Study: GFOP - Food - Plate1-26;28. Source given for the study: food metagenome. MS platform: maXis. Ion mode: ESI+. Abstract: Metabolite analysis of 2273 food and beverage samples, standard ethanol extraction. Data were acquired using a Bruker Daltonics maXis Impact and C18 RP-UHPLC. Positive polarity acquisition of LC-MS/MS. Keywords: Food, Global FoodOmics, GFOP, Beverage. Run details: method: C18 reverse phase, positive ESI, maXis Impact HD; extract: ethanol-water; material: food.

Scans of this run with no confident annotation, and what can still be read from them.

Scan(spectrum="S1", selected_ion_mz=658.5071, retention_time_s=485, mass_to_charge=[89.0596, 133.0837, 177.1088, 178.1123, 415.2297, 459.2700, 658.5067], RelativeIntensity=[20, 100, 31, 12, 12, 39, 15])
Best ion formula, uncertain: C33H72NO11+. A better scan would help confirm this. Some main peaks are unassigned, so the spectrum may be mixed.

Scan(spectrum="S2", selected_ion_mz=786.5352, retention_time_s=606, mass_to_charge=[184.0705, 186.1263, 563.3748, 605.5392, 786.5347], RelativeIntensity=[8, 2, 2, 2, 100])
Best ion formula, uncertain: C44H78NNaO7P+. Another ion of the same compound would help confirm this.

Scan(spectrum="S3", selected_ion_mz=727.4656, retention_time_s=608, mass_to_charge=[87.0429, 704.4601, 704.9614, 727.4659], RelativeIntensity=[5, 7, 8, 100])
Best ion formula, uncertain: C38H73KO8P+. Another ion of the same compound would help confirm this.

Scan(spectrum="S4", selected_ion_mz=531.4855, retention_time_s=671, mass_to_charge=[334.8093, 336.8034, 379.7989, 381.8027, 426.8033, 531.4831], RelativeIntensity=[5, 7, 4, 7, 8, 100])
The ion is C32H64N2NaO2+. Another ion of the same compound would help confirm this.

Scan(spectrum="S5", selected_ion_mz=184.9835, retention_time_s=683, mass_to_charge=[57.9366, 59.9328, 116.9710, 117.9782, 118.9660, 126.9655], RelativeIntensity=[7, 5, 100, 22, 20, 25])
Likely inorganic or metal-containing ion.

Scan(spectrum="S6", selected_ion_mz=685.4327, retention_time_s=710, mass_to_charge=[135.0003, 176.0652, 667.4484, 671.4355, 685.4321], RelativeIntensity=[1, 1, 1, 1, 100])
Best ion formula, uncertain: C42H63NaO4P+. Another ion of the same compound would help confirm this.

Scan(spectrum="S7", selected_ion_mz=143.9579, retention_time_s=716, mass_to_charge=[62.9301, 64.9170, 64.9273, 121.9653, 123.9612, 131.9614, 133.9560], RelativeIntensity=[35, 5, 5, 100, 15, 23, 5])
Likely inorganic or metal-containing ion.

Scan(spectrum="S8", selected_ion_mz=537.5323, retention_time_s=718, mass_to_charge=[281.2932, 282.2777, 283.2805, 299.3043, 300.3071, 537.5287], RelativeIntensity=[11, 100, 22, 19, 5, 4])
[M+H]+ of C34H68N2O2; a weak lead is N-[2-(hexadecanoylamino)ethyl]hexadecanamide, CCCCCCCCCCCCCCCC(=O)NCCNC(=O)CCCCCCCCCCCCCCC or something close to it. Class: Fatty Acyls.
Peaks:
m/z 537.5287 C34H69N2O2+ (precursor)
m/z 299.3043 C18H39N2O+
m/z 282.2777 C18H36NO+
m/z 281.2932 C18H37N2+
Candidates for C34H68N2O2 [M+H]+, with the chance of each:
N-[2-(hexadecanoylamino)ethyl]hexadecanamide, CCCCCCCCCCCCCCCC(=O)NCCNC(=O)CCCCCCCCCCCCCCC 0.68
none of these 0.32
